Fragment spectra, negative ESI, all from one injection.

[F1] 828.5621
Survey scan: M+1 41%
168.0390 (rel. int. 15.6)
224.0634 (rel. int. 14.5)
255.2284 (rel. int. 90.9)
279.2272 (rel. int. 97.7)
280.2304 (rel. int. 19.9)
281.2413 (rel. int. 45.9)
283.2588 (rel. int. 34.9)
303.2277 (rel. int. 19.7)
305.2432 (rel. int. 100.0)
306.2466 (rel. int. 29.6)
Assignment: Ion formula C45H81NO10P-; adduct and structure open. The selected precursor is its M+2 isotope peak. Eluted at 11.2 min. Energy setting: 64.

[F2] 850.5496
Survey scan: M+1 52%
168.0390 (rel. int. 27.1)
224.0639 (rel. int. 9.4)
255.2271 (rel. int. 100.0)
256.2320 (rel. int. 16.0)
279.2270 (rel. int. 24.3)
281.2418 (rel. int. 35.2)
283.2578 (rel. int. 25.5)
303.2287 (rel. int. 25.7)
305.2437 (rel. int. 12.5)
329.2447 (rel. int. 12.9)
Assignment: Tentative composition C47H81NO10P-. Eluted at 11.2 min. Energy setting: 66.

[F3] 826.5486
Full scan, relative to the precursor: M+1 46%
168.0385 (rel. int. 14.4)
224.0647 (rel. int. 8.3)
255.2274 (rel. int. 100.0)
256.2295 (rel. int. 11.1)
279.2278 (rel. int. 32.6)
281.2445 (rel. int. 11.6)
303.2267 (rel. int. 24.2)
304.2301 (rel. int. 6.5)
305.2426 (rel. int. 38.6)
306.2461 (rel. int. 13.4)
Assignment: Ion formula C45H81NO10P-; adduct and structure open. Much of the strong signal is not assigned to this ion. Eluted at 11.2 min. Energy setting: 64.

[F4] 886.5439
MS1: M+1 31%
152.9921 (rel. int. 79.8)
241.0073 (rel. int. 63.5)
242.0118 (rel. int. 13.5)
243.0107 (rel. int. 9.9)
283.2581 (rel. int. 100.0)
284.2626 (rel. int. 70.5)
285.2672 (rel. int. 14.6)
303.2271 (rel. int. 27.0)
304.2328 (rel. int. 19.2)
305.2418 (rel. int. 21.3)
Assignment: Ion formula C47H82O13P-; adduct and structure open. The selected precursor is its M+1 isotope peak. Eluted at 11.2 min. Energy setting: 68.

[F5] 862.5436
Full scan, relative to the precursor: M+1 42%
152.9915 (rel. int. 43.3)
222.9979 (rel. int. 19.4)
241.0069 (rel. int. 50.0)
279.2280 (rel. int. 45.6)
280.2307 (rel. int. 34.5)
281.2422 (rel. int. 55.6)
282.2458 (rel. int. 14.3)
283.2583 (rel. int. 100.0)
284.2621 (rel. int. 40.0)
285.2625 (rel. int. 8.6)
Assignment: Tentative composition C45H82O13P-. The selected precursor is its M+1 isotope peak. Eluted at 11.4 min. Energy setting: 67.

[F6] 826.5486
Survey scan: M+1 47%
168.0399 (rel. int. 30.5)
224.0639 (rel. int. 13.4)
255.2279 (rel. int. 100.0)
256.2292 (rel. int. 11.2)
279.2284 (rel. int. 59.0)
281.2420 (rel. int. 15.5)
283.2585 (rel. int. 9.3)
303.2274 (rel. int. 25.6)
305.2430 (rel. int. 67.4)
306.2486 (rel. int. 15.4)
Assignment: Ion formula C45H81NO10P-; adduct and structure open. Eluted at 11.4 min. Energy setting: 64.

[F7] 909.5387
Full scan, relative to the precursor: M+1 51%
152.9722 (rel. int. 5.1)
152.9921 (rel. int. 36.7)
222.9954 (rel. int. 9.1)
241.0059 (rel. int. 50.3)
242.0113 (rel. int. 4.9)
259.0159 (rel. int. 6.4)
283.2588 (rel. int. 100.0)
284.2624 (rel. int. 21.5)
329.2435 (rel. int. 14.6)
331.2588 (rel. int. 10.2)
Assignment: Ion formula C49H82O13P-; adduct and structure open. Eluted at 11.5 min. Energy setting: 70.3.

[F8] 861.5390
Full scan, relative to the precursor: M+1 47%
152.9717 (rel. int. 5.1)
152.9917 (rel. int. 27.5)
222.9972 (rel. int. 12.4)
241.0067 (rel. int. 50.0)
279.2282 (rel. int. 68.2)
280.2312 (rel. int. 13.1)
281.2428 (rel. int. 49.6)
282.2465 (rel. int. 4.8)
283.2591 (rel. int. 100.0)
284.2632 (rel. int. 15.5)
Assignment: Tentative composition C45H82O13P-. This scan alone may not settle the call. Much of the strong signal is not assigned to this ion. Eluted at 11.6 min. Energy setting: 66.

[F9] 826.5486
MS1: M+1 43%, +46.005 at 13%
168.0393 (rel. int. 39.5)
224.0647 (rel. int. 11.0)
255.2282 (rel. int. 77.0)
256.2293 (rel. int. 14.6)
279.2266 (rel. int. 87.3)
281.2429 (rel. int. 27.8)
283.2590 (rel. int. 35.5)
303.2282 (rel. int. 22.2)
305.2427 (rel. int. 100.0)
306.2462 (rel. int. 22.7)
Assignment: Ion formula C45H81NO10P-; adduct and structure open. Eluted at 11.6 min. Energy setting: 64.

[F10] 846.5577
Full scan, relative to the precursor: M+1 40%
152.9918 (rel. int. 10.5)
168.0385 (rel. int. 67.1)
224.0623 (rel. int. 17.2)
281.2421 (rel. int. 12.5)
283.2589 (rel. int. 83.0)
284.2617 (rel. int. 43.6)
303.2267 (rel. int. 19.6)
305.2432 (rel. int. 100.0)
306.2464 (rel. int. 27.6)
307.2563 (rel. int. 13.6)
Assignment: Tentative composition C48H81NO9P-. Eluted at 11.6 min. Energy setting: 65.

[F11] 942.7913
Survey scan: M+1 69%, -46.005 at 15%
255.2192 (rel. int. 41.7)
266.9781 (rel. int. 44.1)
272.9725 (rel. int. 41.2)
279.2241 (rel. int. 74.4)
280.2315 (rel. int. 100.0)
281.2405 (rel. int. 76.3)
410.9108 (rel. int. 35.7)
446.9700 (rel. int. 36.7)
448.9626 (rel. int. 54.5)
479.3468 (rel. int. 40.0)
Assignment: Tentative composition C55H108NO10-. Much of the strong signal is not assigned to this ion. Eluted at 11.6 min. Energy setting: 73.

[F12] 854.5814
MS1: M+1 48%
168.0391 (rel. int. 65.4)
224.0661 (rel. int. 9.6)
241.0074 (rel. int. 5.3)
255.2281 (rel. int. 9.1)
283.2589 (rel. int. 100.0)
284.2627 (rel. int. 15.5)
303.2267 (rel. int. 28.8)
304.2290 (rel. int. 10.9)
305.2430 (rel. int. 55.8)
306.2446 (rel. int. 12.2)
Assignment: Tentative composition C47H85NO10P-. Eluted at 11.7 min. Energy setting: 65.9.

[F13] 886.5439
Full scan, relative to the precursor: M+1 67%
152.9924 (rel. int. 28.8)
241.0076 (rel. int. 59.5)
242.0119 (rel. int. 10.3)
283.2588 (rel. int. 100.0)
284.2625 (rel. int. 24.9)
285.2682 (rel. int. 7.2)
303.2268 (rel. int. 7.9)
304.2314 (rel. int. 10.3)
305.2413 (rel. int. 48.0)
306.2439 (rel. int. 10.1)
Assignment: Ion formula C47H82O13P-; adduct and structure open. The selected precursor is its M+1 isotope peak. Eluted at 11.7 min. Energy setting: 68.

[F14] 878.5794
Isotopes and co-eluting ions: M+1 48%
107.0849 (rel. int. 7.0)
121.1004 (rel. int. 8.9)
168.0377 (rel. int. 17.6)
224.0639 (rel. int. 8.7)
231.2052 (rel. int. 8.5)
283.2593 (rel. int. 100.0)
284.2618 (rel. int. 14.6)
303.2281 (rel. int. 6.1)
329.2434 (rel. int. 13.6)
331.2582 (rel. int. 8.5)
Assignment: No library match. No formula scored well. Eluted at 11.7 min. Energy setting: 68.

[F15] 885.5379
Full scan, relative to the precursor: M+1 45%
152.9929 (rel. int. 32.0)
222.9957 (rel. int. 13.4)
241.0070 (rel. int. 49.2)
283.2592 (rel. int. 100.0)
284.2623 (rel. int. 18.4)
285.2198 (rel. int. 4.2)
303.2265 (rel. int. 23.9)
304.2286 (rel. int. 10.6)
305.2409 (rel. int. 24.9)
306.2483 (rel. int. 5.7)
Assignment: Ion formula C47H82O13P-; adduct and structure open. Eluted at 11.8 min. Energy setting: 68.

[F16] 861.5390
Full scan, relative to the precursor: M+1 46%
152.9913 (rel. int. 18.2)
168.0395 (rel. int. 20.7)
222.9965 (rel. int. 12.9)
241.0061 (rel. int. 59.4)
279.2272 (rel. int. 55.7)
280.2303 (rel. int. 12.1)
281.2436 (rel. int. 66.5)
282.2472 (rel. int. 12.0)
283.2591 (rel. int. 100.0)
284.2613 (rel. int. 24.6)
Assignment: Tentative composition C45H82O13P-. Eluted at 11.8 min. Energy setting: 66.

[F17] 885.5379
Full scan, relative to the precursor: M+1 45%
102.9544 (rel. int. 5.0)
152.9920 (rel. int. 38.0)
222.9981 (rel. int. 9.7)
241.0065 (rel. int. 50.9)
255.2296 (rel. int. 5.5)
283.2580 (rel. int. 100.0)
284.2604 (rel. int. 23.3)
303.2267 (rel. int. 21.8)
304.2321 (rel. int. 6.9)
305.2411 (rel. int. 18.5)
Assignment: Ion formula C47H82O13P-; adduct and structure open. Eluted at 12.1 min. Energy setting: 68.

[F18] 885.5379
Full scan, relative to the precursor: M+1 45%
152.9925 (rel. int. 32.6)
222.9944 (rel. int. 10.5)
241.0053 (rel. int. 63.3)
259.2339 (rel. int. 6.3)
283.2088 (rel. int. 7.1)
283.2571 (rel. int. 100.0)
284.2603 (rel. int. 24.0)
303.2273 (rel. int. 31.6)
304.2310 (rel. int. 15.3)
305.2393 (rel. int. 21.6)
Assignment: Ion formula C47H82O13P-; adduct and structure open. Eluted at 12.2 min. Energy setting: 68.

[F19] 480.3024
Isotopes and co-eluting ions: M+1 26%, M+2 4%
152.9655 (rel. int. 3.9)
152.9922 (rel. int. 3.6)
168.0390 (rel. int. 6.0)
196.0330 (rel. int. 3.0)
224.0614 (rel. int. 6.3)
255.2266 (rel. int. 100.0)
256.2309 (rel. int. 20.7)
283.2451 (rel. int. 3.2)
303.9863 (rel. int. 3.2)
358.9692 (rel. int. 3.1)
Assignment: Tentative composition C23H47NO7P-. Eluted at 12.2 min. Energy setting: 36.

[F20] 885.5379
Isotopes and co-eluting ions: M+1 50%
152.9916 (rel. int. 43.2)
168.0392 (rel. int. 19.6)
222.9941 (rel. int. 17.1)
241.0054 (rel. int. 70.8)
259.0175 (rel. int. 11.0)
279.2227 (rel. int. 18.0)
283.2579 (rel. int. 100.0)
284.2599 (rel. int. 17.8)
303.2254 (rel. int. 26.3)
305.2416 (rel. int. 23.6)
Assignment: Ion formula C47H82O13P-; adduct and structure open. This scan alone may not settle the call. Eluted at 12.4 min. Energy setting: 68.

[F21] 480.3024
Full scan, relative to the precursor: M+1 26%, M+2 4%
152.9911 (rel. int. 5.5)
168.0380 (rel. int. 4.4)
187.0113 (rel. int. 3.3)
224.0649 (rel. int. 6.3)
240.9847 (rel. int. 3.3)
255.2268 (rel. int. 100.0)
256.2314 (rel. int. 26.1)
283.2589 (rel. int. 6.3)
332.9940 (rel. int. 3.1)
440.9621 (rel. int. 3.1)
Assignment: Tentative composition C23H47NO7P-. Eluted at 12.4 min. Energy setting: 36.

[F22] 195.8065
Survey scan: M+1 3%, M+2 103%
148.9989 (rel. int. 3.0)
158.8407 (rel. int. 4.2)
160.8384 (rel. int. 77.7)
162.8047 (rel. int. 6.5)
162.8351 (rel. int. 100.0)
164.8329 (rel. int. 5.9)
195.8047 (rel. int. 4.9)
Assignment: Likely inorganic or metal-containing ion. Eluted at 12.5 min. Energy setting: 13.2.

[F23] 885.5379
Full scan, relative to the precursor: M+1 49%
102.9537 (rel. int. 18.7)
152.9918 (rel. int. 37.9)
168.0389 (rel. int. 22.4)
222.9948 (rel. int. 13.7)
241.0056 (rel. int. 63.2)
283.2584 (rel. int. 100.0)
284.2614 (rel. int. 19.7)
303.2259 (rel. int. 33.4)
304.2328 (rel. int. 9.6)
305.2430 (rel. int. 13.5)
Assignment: Ion formula C47H82O13P-; adduct and structure open. Eluted at 12.6 min. Energy setting: 68.

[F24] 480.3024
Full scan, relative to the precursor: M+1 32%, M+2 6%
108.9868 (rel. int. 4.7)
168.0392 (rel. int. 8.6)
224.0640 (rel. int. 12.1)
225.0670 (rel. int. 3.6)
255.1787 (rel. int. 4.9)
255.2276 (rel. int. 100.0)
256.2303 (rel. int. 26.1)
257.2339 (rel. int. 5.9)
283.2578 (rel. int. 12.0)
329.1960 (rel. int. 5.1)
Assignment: Tentative composition C23H47NO7P-. Much of the strong signal is not assigned to this ion. Eluted at 12.6 min. Energy setting: 36.

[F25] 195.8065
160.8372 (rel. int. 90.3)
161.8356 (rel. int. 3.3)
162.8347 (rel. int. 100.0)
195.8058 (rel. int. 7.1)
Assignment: Likely inorganic or metal-containing ion. Eluted at 12.7 min. Energy setting: 13.2.

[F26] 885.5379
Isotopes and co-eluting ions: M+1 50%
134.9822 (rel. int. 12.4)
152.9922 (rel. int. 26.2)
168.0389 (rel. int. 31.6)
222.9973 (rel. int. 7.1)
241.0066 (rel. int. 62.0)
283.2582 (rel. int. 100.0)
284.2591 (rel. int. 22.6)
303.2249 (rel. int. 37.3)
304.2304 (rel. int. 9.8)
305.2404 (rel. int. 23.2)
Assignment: Tentative composition C47H82O13P-. The call may need more than this one scan. Eluted at 12.7 min. Energy setting: 68.

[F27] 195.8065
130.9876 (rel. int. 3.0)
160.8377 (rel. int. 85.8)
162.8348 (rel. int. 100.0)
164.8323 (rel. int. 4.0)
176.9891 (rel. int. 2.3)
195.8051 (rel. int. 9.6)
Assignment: Likely inorganic or metal-containing ion. Eluted at 12.8 min. Energy setting: 13.2.

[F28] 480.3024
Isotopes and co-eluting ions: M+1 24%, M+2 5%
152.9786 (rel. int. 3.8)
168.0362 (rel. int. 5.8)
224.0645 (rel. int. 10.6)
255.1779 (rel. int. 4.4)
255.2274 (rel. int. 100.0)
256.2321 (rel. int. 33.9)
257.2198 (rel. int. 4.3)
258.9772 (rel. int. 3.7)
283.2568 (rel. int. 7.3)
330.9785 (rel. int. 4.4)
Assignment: Tentative composition C25H42N3O6-. This scan alone may not settle the call. Much of the strong signal is not assigned to this ion. Eluted at 12.9 min. Energy setting: 36.

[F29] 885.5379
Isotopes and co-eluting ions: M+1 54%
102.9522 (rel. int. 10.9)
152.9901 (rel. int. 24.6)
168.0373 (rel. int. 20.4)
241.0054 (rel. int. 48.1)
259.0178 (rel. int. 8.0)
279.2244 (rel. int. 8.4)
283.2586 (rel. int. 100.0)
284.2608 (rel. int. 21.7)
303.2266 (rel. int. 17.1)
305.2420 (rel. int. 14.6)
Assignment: Ion formula C47H82O13P-; adduct and structure open. Eluted at 13.0 min. Energy setting: 68.

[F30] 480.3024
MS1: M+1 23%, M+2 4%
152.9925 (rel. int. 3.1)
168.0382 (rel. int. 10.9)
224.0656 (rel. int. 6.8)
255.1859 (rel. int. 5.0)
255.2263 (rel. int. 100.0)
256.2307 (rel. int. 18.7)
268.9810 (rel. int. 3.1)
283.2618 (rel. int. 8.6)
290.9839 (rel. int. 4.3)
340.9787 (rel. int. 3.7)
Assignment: Tentative composition C23H47NO7P-. Eluted at 13.1 min. Energy setting: 36.

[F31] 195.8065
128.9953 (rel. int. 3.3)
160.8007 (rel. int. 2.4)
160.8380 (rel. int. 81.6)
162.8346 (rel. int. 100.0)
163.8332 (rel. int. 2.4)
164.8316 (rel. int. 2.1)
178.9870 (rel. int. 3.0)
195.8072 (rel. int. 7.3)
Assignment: Likely inorganic or metal-containing ion. Eluted at 13.1 min. Energy setting: 13.2.

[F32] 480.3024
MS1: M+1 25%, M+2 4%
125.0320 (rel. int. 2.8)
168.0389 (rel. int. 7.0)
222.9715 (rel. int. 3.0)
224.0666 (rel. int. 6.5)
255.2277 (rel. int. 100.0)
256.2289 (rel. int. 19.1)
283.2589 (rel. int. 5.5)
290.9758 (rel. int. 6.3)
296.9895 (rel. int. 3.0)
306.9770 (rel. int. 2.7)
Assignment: Tentative composition C23H47NO7P-. Much of the strong signal is not assigned to this ion. Eluted at 13.2 min. Energy setting: 36.

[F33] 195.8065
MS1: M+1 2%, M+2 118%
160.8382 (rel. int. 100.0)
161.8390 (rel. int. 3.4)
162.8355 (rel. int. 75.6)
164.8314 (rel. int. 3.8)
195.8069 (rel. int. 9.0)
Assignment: Likely inorganic or metal-containing ion. Eluted at 13.3 min. Energy setting: 13.2.

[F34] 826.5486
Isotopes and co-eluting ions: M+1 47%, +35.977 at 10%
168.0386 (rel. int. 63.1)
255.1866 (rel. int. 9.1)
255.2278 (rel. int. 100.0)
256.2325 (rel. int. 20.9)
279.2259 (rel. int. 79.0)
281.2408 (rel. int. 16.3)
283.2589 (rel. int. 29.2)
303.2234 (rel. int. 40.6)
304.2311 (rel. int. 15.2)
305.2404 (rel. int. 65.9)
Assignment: Ion formula C45H81NO10P-; adduct and structure open. Eluted at 13.3 min. Energy setting: 64.

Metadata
Species: Homo sapiens
Acquired on: Agilent 6550 QTOF
Study design: Case-control metabolomics of follicular fluid from women undergoing IVF, comparing women with unexplained infertility to controls whose male partners had abnormal semen parameters. Samples were analysed by HILIC and reversed-phase LC-MS/MS in positive and negative modes.
Sample: method: RPLC negative mode; clinical group: unexplained infertility; material: follicular fluid; sample source: Follicular fluid; fertility status: UI
Study: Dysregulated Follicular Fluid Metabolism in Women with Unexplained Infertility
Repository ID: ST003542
